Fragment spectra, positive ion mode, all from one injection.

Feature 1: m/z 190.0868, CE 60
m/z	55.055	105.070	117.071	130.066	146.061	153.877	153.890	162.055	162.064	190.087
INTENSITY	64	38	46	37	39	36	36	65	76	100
ion	C4H7+ (C7H5NO2 lost)	C8H9+ (C3H3NO2 lost)	C9H9+ (C2H3NO2 lost)	C9H8N+ (C2H4O2 lost)	C9H8NO+ (C2H4O lost)	-	-	C9H8NO2+ (C2H4 lost)	-	C11H12NO2+ precursor
Annotation?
Tentative composition C11H12NO2+.
Structure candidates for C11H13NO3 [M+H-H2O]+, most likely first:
- O=C1C=C2CC3C(O)CC2(O1)C1CCN31 (in silico): 8%
- CC(C)C1C(=O)OCc2ccc(C=O)n21: 4%
- something else: 88%

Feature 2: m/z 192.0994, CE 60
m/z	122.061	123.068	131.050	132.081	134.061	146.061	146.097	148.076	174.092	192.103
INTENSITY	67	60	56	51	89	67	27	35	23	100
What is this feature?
Low-mass fragments fit 146.061 C9H8NO+, 134.061 C8H8NO+, 122.061 C7H8NO+. No formula scored well. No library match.

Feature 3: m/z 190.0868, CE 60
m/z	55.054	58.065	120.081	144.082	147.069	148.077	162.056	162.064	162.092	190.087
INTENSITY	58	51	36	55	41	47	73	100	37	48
ion	C4H7+ (C7H5NO2 lost)	C3H8N+ (C8H4O2 lost)	C8H10N+ (C3H2O2 lost)	C10H10N+ (CH2O2 lost)	C9H9NO+•	C9H10NO+ (C2H2O lost)	C9H8NO2+ (C2H4 lost)	-	C10H12NO+ (CO lost)	C11H12NO2+ precursor
What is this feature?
Tentative composition C11H12NO2+.

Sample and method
Acquired on: Thermo Orbitrap Exploris 480
Preparation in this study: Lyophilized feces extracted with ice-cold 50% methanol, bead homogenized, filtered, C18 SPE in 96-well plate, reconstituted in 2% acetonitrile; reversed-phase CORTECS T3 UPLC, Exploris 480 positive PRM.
This injection: clinical group: ME/CFS patient; extract: 50% methanol, C18 solid phase extraction; material: feces; sample source: Fecal sample; condition: MECFS
Study: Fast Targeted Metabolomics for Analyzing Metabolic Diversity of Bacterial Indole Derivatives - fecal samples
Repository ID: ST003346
